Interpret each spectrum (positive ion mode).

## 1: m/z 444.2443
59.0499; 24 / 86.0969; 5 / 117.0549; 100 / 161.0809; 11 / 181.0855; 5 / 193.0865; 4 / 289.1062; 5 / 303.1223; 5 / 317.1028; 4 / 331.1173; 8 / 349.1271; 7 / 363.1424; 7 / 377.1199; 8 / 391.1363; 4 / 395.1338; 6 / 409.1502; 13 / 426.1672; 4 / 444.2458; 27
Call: [M+NH4]+ of C18H34O11; a weak lead is COC(=O)COCCOCCOCCOCCOCCOCCOCC(=O)OC or something close to it. Estimated probability 0.51. Retention time: 5.3 min.
Ranked candidates for C18H34O11 [M+NH4]+: COC(=O)COCCOCCOCCOCCOCCOCCOCC(=O)OC 0.33 | O=C(O)CCOCCOCCOCCOCCOCCOCCOCCC(=O)O 0.04 | something else 0.63
Peak formulas, by exact mass: 444.2458: precursor | 193.0865: C11H13O3+ | 181.0855: C10H13O3+ | 161.0809: C7H13O4+ | 117.0549: C5H9O3+ | 59.0499: C3H7O+

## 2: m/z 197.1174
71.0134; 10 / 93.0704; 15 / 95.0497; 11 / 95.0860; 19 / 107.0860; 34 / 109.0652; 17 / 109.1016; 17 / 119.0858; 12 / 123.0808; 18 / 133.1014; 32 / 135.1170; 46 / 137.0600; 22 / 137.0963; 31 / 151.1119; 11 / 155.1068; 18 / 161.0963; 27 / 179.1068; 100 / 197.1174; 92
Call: Tentatively Loliolide, CC1(C)CC(O)CC2(C)OC(=O)C=C12 (C11H16O3, [M+H]+). Estimated probability 0.70. Retention time: 5.3 min.
Ranked candidates for C11H16O3 [M+H]+: Loliolide, CC1(C)CC(O)CC2(C)OC(=O)C=C12 0.70 | something else 0.30
Peak formulas, by exact mass: 197.1174: precursor | 179.1068: C11H15O2+ | 161.0963: C11H13O+ | 155.1068: C9H15O2+ | 151.1119: C10H15O+ | 137.0963: C9H13O+ | 137.0600: C8H9O2+ | 135.1170: C10H15+ | 133.1014: C10H13+ | 123.0808: C8H11O+ | 119.0858: C9H11+ | 109.1016: C8H13+ | 109.0652: C7H9O+ | 107.0860: C8H11+ | 95.0860: C7H11+ | 95.0497: C6H7O+ | 93.0704: C7H9+ | 71.0134: C3H3O2+

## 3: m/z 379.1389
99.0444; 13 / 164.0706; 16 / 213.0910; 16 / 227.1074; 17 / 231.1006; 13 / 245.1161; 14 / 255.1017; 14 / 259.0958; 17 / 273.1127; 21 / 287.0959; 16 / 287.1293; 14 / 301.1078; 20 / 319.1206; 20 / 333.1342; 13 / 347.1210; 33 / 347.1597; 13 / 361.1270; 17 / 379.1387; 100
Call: Composition C19H23O8+; not identified further. This scan alone may not settle the call. Retention time: 5.3 min.

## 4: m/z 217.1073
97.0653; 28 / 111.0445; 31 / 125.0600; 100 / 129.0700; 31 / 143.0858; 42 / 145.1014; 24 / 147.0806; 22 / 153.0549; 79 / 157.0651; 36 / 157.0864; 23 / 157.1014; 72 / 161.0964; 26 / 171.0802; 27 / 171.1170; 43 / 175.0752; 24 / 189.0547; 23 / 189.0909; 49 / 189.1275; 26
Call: Tentative composition C10H17O5+. This spectrum alone may not be enough to confirm it. Retention time: 5.4 min.

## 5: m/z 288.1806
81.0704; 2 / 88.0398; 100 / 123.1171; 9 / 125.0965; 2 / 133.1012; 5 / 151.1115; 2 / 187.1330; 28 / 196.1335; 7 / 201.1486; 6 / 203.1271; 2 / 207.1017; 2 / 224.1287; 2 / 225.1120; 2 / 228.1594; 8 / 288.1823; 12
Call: C14H26NO5+; most likely C14H25NO5 as [M+H]+. No structure assigned. Class: Carboxylic acids and derivatives. Estimated probability 0.87. Retention time: 5.4 min.
Peak formulas, by exact mass: 288.1823: precursor | 228.1594: C12H22NO3+ | 201.1486: C11H21O3+ | 196.1335: C11H18NO2+ | 187.1330: C10H19O3+ | 133.1012: C10H13+ | 123.1171: C9H15+ | 88.0398: C3H6NO2+

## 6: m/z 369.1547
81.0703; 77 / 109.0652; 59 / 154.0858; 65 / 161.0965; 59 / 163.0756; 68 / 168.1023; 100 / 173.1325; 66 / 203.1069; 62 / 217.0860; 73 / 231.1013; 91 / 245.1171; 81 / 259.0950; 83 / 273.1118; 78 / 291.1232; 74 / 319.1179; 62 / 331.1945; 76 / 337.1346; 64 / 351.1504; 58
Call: Tentative composition C18H25O8+. Estimated probability 0.80. Retention time: 5.4 min.
Ranked candidates for C18H24O8 [M+H]+: COCC1=C2C(=CC3(C)CCC(O)(O3)C(C)(O)CC2OC(C)=O)OC1=O 0.10 | tetramethyl adamantane-1,3,5,7-tetracarboxylate, COC(=O)C12CC3(C(=O)OC)CC(C(=O)OC)(C1)CC(C(=O)OC)(C2)C3 0.03 | something else 0.87
Peak formulas, by exact mass: 319.1179: C17H19O6+ | 291.1232: C16H19O5+ | 245.1171: C15H17O3+ | 217.0860: C13H13O3+ | 203.1069: C13H15O2+ | 173.1325: C13H17+ | 163.0756: C10H11O2+ | 161.0965: C11H13O+ | 109.0652: C7H9O+ | 81.0703: C6H9+

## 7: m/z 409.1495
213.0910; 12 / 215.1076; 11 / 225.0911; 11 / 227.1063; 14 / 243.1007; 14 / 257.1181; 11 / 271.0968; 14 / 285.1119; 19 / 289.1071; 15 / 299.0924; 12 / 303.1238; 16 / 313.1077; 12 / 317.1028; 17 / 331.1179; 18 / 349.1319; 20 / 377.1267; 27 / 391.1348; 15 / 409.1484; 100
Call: C20H25O9+; most likely C20H24O9 as [M+H]+. No structure assigned. Estimated probability 0.95. Retention time: 5.4 min.
Peak formulas, by exact mass: 409.1484: precursor | 331.1179: C18H19O6+ | 317.1028: C17H17O6+ | 313.1077: C18H17O5+ | 303.1238: C17H19O5+ | 299.0924: C17H15O5+ | 289.1071: C16H17O5+ | 271.0968: C16H15O4+ | 257.1181: C16H17O3+ | 225.0911: C15H13O2+ | 215.1076: C14H15O2+ | 213.0910: C14H13O2+

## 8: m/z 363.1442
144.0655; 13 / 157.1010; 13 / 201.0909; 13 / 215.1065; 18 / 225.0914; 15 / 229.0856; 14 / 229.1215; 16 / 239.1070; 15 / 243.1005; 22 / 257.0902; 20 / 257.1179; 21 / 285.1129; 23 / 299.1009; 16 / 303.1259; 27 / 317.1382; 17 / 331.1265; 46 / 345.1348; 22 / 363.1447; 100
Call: C19H23O7+; most likely C19H22O7 as [M+H]+. No structure assigned. Retention time: 5.4 min.

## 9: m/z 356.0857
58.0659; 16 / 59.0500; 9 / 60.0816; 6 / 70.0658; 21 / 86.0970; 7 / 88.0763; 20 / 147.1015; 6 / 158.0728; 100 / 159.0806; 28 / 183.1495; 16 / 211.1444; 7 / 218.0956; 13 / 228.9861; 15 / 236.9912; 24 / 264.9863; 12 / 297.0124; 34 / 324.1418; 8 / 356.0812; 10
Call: Losses from the precursor: C3H9N to 297.0124. By mass alone: 147.1015 C7H15O3+, 88.0763 C4H10NO+, 86.0970 C5H12N+, 70.0658 C4H8N+. Possible markers: 70.0658 (proline immonium). Tentative formulas, best first: C12H19KN3O7+ (69% of fragment height). Retention time: 5.5 min.

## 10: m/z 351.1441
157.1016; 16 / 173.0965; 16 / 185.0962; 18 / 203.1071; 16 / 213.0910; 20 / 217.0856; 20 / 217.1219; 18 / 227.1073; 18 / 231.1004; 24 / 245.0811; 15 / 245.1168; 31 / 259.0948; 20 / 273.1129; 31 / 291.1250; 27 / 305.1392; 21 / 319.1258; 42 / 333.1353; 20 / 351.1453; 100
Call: C18H23O7+; most likely C18H22O7 as [M+H]+. No structure assigned. Estimated probability 0.89. Retention time: 5.5 min.
Peak formulas, by exact mass: 351.1453: precursor | 333.1353: C18H21O6+ | 305.1392: C17H21O5+ | 273.1129: C16H17O4+ | 245.0811: C14H13O4+ | 227.1073: C15H15O2+ | 217.0856: C13H13O3+ | 213.0910: C14H13O2+ | 203.1071: C13H15O2+ | 185.0962: C13H13O+ | 173.0965: C12H13O+ | 157.1016: C12H13+

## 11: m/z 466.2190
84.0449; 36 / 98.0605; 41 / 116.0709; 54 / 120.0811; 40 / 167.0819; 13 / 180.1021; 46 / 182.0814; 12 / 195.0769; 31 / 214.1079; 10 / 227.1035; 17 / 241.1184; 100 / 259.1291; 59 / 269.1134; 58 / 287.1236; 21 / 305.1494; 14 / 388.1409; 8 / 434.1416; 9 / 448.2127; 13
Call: By mass alone: 167.0819 C8H11N2O2+, 120.0811 C8H10N+, 116.0709 C5H10NO2+, 98.0605 C5H8NO+, 84.0449 C4H6NO+. Possible markers: 120.0811 (phenylalanine immonium), 84.0449 (glutamate or glutamine fragment). Tentative formulas, best first: C22H32N3O8+ (85% of fragment height). Retention time: 5.6 min.

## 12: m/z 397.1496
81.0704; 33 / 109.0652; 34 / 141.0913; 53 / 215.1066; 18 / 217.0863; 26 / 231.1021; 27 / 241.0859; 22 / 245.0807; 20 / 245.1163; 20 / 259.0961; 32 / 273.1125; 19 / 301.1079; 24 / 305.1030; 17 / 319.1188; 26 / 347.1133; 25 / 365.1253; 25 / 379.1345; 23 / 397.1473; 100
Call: Losses from the precursor: CH4O to 365.1253, C6H12O6 to 217.0863. By mass alone: 141.0913 C8H13O2+, 109.0652 C7H9O+, 81.0704 C6H9+. Retention time: 5.6 min.

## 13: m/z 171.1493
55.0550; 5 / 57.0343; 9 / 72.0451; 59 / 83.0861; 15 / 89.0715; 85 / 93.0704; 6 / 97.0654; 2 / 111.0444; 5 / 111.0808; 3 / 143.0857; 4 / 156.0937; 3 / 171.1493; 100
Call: C9H19N2O+; most likely C9H18N2O as [M+H]+. No structure assigned. Estimated probability 0.90. Retention time: 5.6 min.
Ranked candidates for C9H18N2O [M+H]+: 3-Cyclohexyl-1,1-dimethylurea, CN(C)C(=O)NC1CCCCC1 0.24 | something else 0.76
Peak formulas, by exact mass: 171.1493: precursor | 93.0704: C7H9+ | 89.0715: C3H9N2O+ | 83.0861: C6H11+ | 72.0451: C3H6NO+ | 57.0343: C3H5O+ | 55.0550: C4H7+

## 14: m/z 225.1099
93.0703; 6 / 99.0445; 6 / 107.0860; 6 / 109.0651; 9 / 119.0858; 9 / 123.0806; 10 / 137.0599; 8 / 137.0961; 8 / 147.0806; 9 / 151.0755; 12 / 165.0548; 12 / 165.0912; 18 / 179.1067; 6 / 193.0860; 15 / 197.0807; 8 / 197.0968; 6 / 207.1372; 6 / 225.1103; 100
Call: Tentative composition C10H18NaO4+. Estimated probability 0.58. Retention time: 5.6 min.
Peak formulas, by exact mass: 225.1103: precursor | 165.0912: C10H13O2+ | 151.0755: C9H11O2+ | 147.0806: C10H11O+ | 137.0961: C9H13O+ | 137.0599: C8H9O2+ | 123.0806: C8H11O+ | 119.0858: C9H11+ | 109.0651: C7H9O+ | 107.0860: C8H11+ | 99.0445: C5H7O2+ | 93.0703: C7H9+

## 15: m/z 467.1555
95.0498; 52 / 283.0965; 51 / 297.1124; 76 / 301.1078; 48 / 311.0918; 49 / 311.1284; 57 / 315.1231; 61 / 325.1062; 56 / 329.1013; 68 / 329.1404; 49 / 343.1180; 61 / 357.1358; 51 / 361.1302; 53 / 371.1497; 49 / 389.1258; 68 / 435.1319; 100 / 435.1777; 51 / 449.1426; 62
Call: Composition C22H27O11+; not identified further. Estimated probability 0.90. Retention time: 5.6 min.
Peak formulas, by exact mass: 371.1497: C21H23O6+ | 361.1302: C19H21O7+ | 343.1180: C19H19O6+ | 329.1404: C19H21O5+ | 315.1231: C18H19O5+ | 311.1284: C19H19O4+ | 301.1078: C17H17O5+ | 297.1124: C18H17O4+ | 283.0965: C17H15O4+ | 95.0498: C6H7O+

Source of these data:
Source given for the study: dissolved organic matter
Mass spectrometer: Q Exactive Plus
Preparation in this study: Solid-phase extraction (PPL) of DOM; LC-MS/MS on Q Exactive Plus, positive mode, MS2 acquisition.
Material: dissolved organic matter, PPL extract
Study: NIOZ data for DOM interlaboratory study
Tags: NIOZ DOM interlaboratory study data
